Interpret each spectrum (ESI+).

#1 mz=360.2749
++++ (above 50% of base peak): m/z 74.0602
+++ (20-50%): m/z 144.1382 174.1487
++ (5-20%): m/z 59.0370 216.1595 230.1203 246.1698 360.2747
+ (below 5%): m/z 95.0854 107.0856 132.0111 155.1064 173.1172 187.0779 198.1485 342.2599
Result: Ion formula probably C19H38NO5+. A better scan would help confirm this. (p = 0.81). It comes off at 3.7 min.
Fragment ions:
- m/z 360.2747 C19H38NO5+ (precursor)
- m/z 246.1698 C12H24NO4+ (loss of C7H14O)
- m/z 216.1595 C11H22NO3+ (loss of C8H16O2)
- m/z 198.1485 C11H20NO2+ (loss of C8H18O3)
- m/z 174.1487 C9H20NO2+ (loss of C10H18O3)
- m/z 173.1172 C9H17O3+ (loss of C10H21NO2)
- m/z 144.1382 C8H18NO+
- m/z 74.0602 C3H8NO+

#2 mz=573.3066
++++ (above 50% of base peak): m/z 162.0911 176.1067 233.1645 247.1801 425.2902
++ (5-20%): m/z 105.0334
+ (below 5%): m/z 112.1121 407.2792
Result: Ion formula probably C33H41N4O5+. Another ion of the same compound would help confirm this. (p = 0.85). It comes off at 3.8 min.
Fragment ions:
- m/z 425.2902 C25H37N4O2+ (loss of C8H4O3)
- m/z 247.1801 C15H23N2O+
- m/z 233.1645 C14H21N2O+
- m/z 176.1067 C11H14NO+
- m/z 162.0911 C10H12NO+
- m/z 105.0334 C7H5O+

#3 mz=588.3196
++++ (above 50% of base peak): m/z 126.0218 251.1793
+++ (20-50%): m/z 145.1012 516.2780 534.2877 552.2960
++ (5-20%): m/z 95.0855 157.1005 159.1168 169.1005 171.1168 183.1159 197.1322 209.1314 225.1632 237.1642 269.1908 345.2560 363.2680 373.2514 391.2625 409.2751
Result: Ion formula probably C29H50NO9S+. Class: Steroids and steroid derivatives. (p = 0.77). It comes off at 3.8 min.
Fragment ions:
- m/z 534.2877 C29H44NO6S+ (loss of 3 H2O)
- m/z 516.2780 C29H42NO5S+ (loss of H8O4)
- m/z 391.2625 C27H35O2+ (loss of C2H15NO7S)
- m/z 373.2514 C27H33O+
- m/z 363.2680 C26H35O+
- m/z 251.1793 C19H23+
- m/z 237.1642 C18H21+
- m/z 225.1632 C17H21+
- m/z 209.1314 C16H17+
- m/z 197.1322 C15H17+
- m/z 183.1159 C14H15+
- m/z 171.1168 C13H15+
- m/z 169.1005 C13H13+
- m/z 159.1168 C12H15+
- m/z 157.1005 C12H13+
- m/z 145.1012 C11H13+
- m/z 126.0218 C2H8NO3S+
- m/z 95.0855 C7H11+

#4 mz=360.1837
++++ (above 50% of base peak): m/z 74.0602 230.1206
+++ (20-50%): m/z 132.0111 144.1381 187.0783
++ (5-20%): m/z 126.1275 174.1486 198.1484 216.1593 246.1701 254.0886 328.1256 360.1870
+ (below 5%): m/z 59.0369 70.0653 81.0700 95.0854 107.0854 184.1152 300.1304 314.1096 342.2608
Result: Ion formula probably C17H30NO5S+. (p = 0.55). It comes off at 3.8 min.
Fragment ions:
- m/z 360.1870 C17H30NO5S+ (precursor)
- m/z 246.1701 C12H24NO4+ (loss of C5H6OS)
- m/z 230.1206 C11H20NO2S+ (loss of C6H10O3)
- m/z 216.1593 C11H22NO3+ (loss of C6H8O2S)
- m/z 198.1484 C11H20NO2+ (loss of C6H10O3S)
- m/z 187.0783 C9H15O2S+ (loss of C8H15NO3)
- m/z 174.1486 C9H20NO2+ (loss of C8H10O3S)
- m/z 144.1381 C8H18NO+
- m/z 132.0111 C4H6NO2S+
- m/z 126.1275 C8H16N+
- m/z 74.0602 C3H8NO+

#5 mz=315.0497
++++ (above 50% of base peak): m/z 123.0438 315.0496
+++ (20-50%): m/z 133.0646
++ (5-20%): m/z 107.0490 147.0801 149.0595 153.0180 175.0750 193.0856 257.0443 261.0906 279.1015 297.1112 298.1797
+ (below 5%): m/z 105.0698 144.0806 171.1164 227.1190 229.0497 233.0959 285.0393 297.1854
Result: Ion formula probably C16H11O7+. It comes off at 3.8 min.

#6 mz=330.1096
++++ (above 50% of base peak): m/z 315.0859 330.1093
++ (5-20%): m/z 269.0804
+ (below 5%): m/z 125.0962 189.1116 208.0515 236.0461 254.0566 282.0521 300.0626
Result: Likely metal adduct ion. (p = 0.59). It comes off at 3.9 min.

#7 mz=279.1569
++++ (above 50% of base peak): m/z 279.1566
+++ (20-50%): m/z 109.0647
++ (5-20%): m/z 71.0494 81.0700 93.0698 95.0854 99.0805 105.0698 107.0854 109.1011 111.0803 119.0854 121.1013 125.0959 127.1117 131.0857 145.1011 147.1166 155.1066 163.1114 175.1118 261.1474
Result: Ion formula probably C14H24NaO4+. Another ion of the same compound would help confirm this. (p = 0.79). It comes off at 3.9 min.
Fragment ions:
- m/z 279.1566 C14H24NaO4+ (precursor)
- m/z 175.1118 C12H15O+ (loss of C2H9NaO3)
- m/z 163.1114 C11H15O+ (loss of C3H9NaO3)
- m/z 155.1066 C9H15O2+ (loss of C5H9NaO2)
- m/z 147.1166 C11H15+ (loss of C3H9NaO4)
- m/z 145.1011 C11H13+ (loss of C3H11NaO4)
- m/z 131.0857 C10H11+ (loss of C4H13NaO4)
- m/z 127.1117 C8H15O+ (loss of C6H9NaO3)
- m/z 125.0959 C8H13O+ (loss of C6H11NaO3)
- m/z 119.0854 C9H11+ (loss of C5H13NaO4)
- m/z 111.0803 C7H11O+ (loss of C7H13NaO3)
- m/z 109.1011 C8H13+ (loss of C6H11NaO4)
- m/z 109.0647 C7H9O+ (loss of C7H15NaO3)
- m/z 107.0854 C8H11+ (loss of C6H13NaO4)
- m/z 105.0698 C8H9+ (loss of C6H15NaO4)
- m/z 99.0805 C6H11O+ (loss of C8H13NaO3)
- m/z 95.0854 C7H11+ (loss of C7H13NaO4)
- m/z 93.0698 C7H9+ (loss of C7H15NaO4)
- m/z 81.0700 C6H9+ (loss of C8H15NaO4)
- m/z 71.0494 C4H7O+

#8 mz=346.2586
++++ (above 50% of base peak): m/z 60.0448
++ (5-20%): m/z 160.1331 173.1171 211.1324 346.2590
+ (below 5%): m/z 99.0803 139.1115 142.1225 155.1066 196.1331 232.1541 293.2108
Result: Ion formula probably C18H36NO5+. Another ion of the same compound would help confirm this. (p = 0.83). It comes off at 3.9 min.
Fragment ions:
- m/z 346.2590 C18H36NO5+ (precursor)
- m/z 232.1541 C11H22NO4+ (loss of C7H14O)
- m/z 173.1171 C9H17O3+ (loss of C9H19NO2)
- m/z 160.1331 C8H18NO2+ (loss of C10H18O3)
- m/z 155.1066 C9H15O2+ (loss of C9H21NO3)
- m/z 142.1225 C8H16NO+
- m/z 60.0448 C2H6NO+

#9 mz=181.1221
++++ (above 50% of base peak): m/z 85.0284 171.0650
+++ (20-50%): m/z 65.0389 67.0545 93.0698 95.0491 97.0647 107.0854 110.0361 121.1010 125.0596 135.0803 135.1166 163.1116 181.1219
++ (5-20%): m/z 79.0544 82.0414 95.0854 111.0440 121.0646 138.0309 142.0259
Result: Likely formula C11H16O2 ([M+H]+, ion C11H17O2+). (p = 0.79). It comes off at 4.0 min.
Fragment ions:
- m/z 181.1219 C11H17O2+ (precursor)
- m/z 163.1116 C11H15O+ (loss of H2O)
- m/z 135.1166 C10H15+ (loss of CH2O2)
- m/z 135.0803 C9H11O+ (loss of C2H6O)
- m/z 125.0596 C7H9O2+ (loss of C4H8)
- m/z 121.0646 C8H9O+ (loss of C3H8O)
- m/z 111.0440 C6H7O2+ (loss of C5H10)
- m/z 110.0361 C6H6O2+•
- m/z 107.0854 C8H11+ (loss of C3H6O2)
- m/z 97.0647 C6H9O+ (loss of C5H8O)
- m/z 95.0854 C7H11+ (loss of C4H6O2)
- m/z 95.0491 C6H7O+ (loss of C5H10O)
- m/z 93.0698 C7H9+ (loss of C4H8O2)
- m/z 85.0284 C4H5O2+ (loss of C7H12)
- m/z 79.0544 C6H7+ (loss of C5H10O2)
- m/z 67.0545 C5H7+ (loss of C6H10O2)
- m/z 65.0389 C5H5+ (loss of C6H12O2)

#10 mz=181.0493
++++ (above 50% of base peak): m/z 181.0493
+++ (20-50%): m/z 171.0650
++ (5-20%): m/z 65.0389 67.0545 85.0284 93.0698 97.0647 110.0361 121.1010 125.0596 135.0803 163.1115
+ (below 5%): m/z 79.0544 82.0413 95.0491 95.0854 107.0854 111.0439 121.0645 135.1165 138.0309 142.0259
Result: [M+H-H2O]+ of C9H10O5; best candidate, uncertain: Syringic acid, COc1cc(C(=O)O)cc(OC)c1O. (p = 0.56). It comes off at 4.0 min.
Structure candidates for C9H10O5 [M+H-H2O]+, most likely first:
- Syringic acid, COc1cc(C(=O)O)cc(OC)c1O, p=0.56
- 3-Hydroxy-4,5-dimethoxybenzoic acid, COc1cc(C(=O)O)cc(O)c1OC, p=0.05
- none of these, p=0.39
Fragment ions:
- m/z 181.0493 C9H9O4+ (precursor)
- m/z 142.0259 C6H6O4+•
- m/z 138.0309 C7H6O3+•
- m/z 125.0596 C7H9O2+ (loss of C2O2)
- m/z 111.0439 C6H7O2+ (loss of C3H2O2)
- m/z 110.0361 C6H6O2+•
- m/z 97.0647 C6H9O+ (loss of C3O3)
- m/z 95.0491 C6H7O+ (loss of C3H2O3)
- m/z 93.0698 C7H9+ (loss of C2O4)
- m/z 85.0284 C4H5O2+ (loss of C5H4O2)
- m/z 79.0544 C6H7+ (loss of C3H2O4)
- m/z 67.0545 C5H7+ (loss of C4H2O4)
- m/z 65.0389 C5H5+ (loss of C4H4O4)

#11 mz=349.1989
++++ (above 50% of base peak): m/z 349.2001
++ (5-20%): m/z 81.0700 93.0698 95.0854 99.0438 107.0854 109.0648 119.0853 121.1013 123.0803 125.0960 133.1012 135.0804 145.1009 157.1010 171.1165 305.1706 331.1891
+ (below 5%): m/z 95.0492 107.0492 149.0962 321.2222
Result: Ion formula probably C18H30NaO5+. A better scan would help confirm this. (p = 0.70). It comes off at 4.0 min.
Fragment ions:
- m/z 349.2001 C18H30NaO5+ (precursor)
- m/z 171.1165 C13H15+ (loss of C5H15NaO5)
- m/z 157.1010 C12H13+ (loss of C6H17NaO5)
- m/z 149.0962 C10H13O+
- m/z 145.1009 C11H13+
- m/z 135.0804 C9H11O+
- m/z 125.0960 C8H13O+
- m/z 123.0803 C8H11O+
- m/z 119.0853 C9H11+
- m/z 109.0648 C7H9O+
- m/z 107.0854 C8H11+
- m/z 107.0492 C7H7O+
- m/z 99.0438 C5H7O2+
- m/z 95.0854 C7H11+
- m/z 95.0492 C6H7O+
- m/z 93.0698 C7H9+
- m/z 81.0700 C6H9+

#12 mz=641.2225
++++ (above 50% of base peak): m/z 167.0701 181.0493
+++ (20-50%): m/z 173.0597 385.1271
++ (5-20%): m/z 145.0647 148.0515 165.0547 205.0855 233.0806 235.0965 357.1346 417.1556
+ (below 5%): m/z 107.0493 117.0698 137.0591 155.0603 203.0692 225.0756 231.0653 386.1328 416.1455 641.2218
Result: Likely formula C33H36O13 ([M+H]+, ion C33H37O13+). Class: Furanoid lignans. (p = 0.76). It comes off at 4.0 min.
Fragment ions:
- m/z 641.2218 C33H37O13+ (precursor)
- m/z 385.1271 C21H21O7+
- m/z 235.0965 C13H15O4+
- m/z 233.0806 C13H13O4+
- m/z 225.0756 C11H13O5+
- m/z 205.0855 C12H13O3+
- m/z 181.0493 C9H9O4+
- m/z 173.0597 C11H9O2+
- m/z 167.0701 C9H11O3+
- m/z 165.0547 C9H9O3+
- m/z 145.0647 C10H9O+
- m/z 117.0698 C9H9+

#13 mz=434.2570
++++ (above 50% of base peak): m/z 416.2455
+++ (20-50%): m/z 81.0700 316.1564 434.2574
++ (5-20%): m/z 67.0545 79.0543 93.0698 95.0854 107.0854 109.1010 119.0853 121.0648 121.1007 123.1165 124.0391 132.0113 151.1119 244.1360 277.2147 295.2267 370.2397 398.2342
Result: Likely formula C21H39NO6S ([M+H]+, ion C21H40NO6S+). (p = 0.87). It comes off at 4.0 min.
Fragment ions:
- m/z 434.2574 C21H40NO6S+ (precursor)
- m/z 416.2455 C21H38NO5S+ (loss of H2O)
- m/z 370.2397 C20H36NO3S+ (loss of CH2O2 + H2O)
- m/z 295.2267 C18H31O3+ (loss of C3H9NO3S)
- m/z 244.1360 C12H22NO2S+ (loss of C9H18O4)
- m/z 151.1119 C10H15O+
- m/z 132.0113 C4H6NO2S+
- m/z 124.0391 C6H6NO2+
- m/z 123.1165 C9H15+
- m/z 121.0648 C8H9O+
- m/z 119.0853 C9H11+
- m/z 109.1010 C8H13+
- m/z 107.0854 C8H11+
- m/z 95.0854 C7H11+
- m/z 93.0698 C7H9+
- m/z 81.0700 C6H9+
- m/z 79.0543 C6H7+
- m/z 67.0545 C5H7+

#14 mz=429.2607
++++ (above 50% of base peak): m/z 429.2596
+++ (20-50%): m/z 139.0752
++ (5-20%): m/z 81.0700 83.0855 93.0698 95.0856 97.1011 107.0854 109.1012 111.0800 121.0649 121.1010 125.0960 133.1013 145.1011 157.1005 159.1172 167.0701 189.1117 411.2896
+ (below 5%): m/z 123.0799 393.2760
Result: Ion formula probably C24H38NaO5+. (p = 0.87). It comes off at 4.0 min.
Fragment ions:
- m/z 429.2596 C24H38NaO5+ (precursor)
- m/z 189.1117 C9H17O4+
- m/z 167.0701 C9H11O3+
- m/z 159.1172 C12H15+
- m/z 157.1005 C12H13+
- m/z 145.1011 C11H13+
- m/z 139.0752 C8H11O2+
- m/z 125.0960 C8H13O+
- m/z 123.0799 C8H11O+
- m/z 121.0649 C8H9O+
- m/z 111.0800 C7H11O+
- m/z 109.1012 C8H13+
- m/z 107.0854 C8H11+
- m/z 97.1011 C7H13+
- m/z 95.0856 C7H11+
- m/z 93.0698 C7H9+
- m/z 83.0855 C6H11+
- m/z 81.0700 C6H9+

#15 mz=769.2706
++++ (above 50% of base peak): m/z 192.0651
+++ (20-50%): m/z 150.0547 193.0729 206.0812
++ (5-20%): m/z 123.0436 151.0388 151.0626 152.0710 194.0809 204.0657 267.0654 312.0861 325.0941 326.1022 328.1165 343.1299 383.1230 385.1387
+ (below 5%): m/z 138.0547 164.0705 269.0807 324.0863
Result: Low-mass fragments fit 152.0710 C8H10NO2+, 123.0436 C7H7O2+. It comes off at 4.0 min.

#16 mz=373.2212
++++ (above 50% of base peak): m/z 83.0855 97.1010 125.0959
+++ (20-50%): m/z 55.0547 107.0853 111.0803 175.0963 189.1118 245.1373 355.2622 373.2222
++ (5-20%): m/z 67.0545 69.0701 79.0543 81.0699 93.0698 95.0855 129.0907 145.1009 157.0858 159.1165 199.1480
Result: Ion formula probably C19H33O7+. A better scan would help confirm this. (p = 0.86). It comes off at 4.2 min.
Fragment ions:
- m/z 373.2222 C19H33O7+ (precursor)
- m/z 245.1373 C12H21O5+ (loss of C7H12O2)
- m/z 199.1480 C15H19+ (loss of C4H14O7)
- m/z 189.1118 C9H17O4+ (loss of C10H16O3)
- m/z 175.0963 C8H15O4+ (loss of C11H18O3)
- m/z 159.1165 C12H15+
- m/z 157.0858 C8H13O3+
- m/z 145.1009 C11H13+
- m/z 129.0907 C7H13O2+
- m/z 125.0959 C8H13O+
- m/z 111.0803 C7H11O+
- m/z 107.0853 C8H11+
- m/z 97.1010 C7H13+
- m/z 95.0855 C7H11+
- m/z 93.0698 C7H9+
- m/z 83.0855 C6H11+
- m/z 81.0699 C6H9+
- m/z 79.0543 C6H7+
- m/z 69.0701 C5H9+
- m/z 67.0545 C5H7+
- m/z 55.0547 C4H7+

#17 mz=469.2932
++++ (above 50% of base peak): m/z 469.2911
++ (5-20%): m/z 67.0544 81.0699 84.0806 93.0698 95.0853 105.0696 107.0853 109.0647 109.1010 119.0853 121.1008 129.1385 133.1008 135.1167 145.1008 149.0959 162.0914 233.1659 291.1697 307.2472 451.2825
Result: Mass differences fit H2O to 451.2825. Low-mass fragments fit 149.0959 C10H13O+, 145.1008 C11H13+, 135.1167 C10H15+, 129.1385 C7H17N2+, 119.0853 C9H11+, 109.1010 C8H13+, 109.0647 C7H9O+, 107.0853 C8H11+, 105.0696 C8H9+, 95.0853 C7H11+, 93.0698 C7H9+, 84.0806 C5H10N+, 81.0699 C6H9+, 67.0544 C5H7+. Candidate ion formulas, none certain: C23H42N4O4P+, score 0.21. It comes off at 4.2 min.

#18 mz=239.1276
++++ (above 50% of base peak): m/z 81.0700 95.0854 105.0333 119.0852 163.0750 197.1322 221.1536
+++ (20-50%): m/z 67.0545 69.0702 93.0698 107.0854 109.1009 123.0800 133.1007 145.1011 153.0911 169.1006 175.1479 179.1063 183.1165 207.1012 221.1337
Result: Likely formula C13H18O4 ([M+H]+, ion C13H19O4+). (p = 0.82). It comes off at 4.3 min.
Fragment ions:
- m/z 207.1012 C12H15O3+ (loss of CH4O)
- m/z 179.1063 C11H15O2+ (loss of C2H4O2)
- m/z 163.0750 C10H11O2+ (loss of C3H8O2)
- m/z 153.0911 C9H13O2+ (loss of C4H6O2)
- m/z 145.1011 C11H13+ (loss of C2H6O4)
- m/z 123.0800 C8H11O+ (loss of C5H8O3)
- m/z 119.0852 C9H11+ (loss of C4H8O4)
- m/z 109.1009 C8H13+ (loss of C5H6O4)
- m/z 107.0854 C8H11+ (loss of C5H8O4)
- m/z 105.0333 C7H5O+ (loss of C6H14O3)
- m/z 95.0854 C7H11+ (loss of C6H8O4)
- m/z 93.0698 C7H9+ (loss of C6H10O4)
- m/z 81.0700 C6H9+ (loss of C7H10O4)
- m/z 69.0702 C5H9+ (loss of C8H10O4)
- m/z 67.0545 C5H7+ (loss of C8H12O4)

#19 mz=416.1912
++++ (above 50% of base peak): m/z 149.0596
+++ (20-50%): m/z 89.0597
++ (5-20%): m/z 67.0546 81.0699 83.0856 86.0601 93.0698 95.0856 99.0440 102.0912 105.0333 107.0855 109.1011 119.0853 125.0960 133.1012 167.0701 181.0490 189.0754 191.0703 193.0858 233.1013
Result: Likely formula C19H26O9 ([M+NH4]+, ion C19H30NO9+). Class: Benzene and substituted derivatives. (p = 0.89). It comes off at 4.3 min.
Structure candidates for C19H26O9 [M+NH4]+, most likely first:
- O=C(CCC(=O)OCCOCCOC(=O)c1ccccc1)OCCOCCO (in silico), p=0.11
- none of these, p=0.89
Fragment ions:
- m/z 233.1013 C10H17O6+ (loss of C9H13NO3)
- m/z 193.0858 C11H13O3+
- m/z 191.0703 C11H11O3+
- m/z 189.0754 C8H13O5+
- m/z 181.0490 C9H9O4+
- m/z 167.0701 C9H11O3+
- m/z 149.0596 C9H9O2+
- m/z 125.0960 C8H13O+
- m/z 119.0853 C9H11+
- m/z 109.1011 C8H13+
- m/z 107.0855 C8H11+
- m/z 105.0333 C7H5O+
- m/z 99.0440 C5H7O2+
- m/z 95.0856 C7H11+
- m/z 93.0698 C7H9+
- m/z 89.0597 C4H9O2+
- m/z 83.0856 C6H11+
- m/z 81.0699 C6H9+
- m/z 67.0546 C5H7+

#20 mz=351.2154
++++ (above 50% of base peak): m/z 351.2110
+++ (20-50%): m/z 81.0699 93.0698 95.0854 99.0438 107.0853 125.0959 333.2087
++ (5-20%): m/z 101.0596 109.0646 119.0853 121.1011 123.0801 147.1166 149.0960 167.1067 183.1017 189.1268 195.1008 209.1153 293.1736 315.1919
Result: Candidate ion formulas, none certain: C20H31O5+, score 0.82. Under C20H31O5+: peaks explained: 293.1736 C17H25O4+, 195.1008 C11H15O3+, 189.1268 C13H17O+, 183.1017 C10H15O3+, 167.1067 C10H15O2+, 149.0960 C10H13O+, 147.1166 C11H15+, 125.0959 C8H13O+, 123.0801 C8H11O+, 119.0853 C9H11+, 109.0646 C7H9O+, 107.0853 C8H11+, 101.0596 C5H9O2+, 99.0438 C5H7O2+, 95.0854 C7H11+, 93.0698 C7H9+, 81.0699 C6H9+. It comes off at 4.3 min.

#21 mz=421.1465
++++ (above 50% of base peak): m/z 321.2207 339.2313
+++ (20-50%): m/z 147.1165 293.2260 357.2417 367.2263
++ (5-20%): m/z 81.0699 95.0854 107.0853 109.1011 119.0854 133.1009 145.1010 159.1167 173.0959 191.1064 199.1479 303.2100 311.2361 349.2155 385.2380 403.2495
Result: The ion is C19H26NaO9+. Another ion of the same compound would help confirm this. Some main peaks are unassigned, so the spectrum may be mixed. It comes off at 4.3 min.

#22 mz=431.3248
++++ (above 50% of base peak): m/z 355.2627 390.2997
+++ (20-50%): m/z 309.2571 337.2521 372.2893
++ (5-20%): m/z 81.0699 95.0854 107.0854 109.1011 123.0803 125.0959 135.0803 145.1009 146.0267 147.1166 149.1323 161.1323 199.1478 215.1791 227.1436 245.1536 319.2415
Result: Low-mass fragments fit 161.1323 C12H17+, 149.1323 C11H17+, 147.1166 C11H15+, 145.1009 C11H13+, 135.0803 C9H11O+, 125.0959 C8H13O+, 123.0803 C8H11O+, 109.1011 C8H13+, 107.0854 C8H11+, 95.0854 C7H11+, 81.0699 C6H9+. It comes off at 4.3 min.

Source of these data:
Source given for the study: environmental samples
Acquired on: Q Exactive
Preparation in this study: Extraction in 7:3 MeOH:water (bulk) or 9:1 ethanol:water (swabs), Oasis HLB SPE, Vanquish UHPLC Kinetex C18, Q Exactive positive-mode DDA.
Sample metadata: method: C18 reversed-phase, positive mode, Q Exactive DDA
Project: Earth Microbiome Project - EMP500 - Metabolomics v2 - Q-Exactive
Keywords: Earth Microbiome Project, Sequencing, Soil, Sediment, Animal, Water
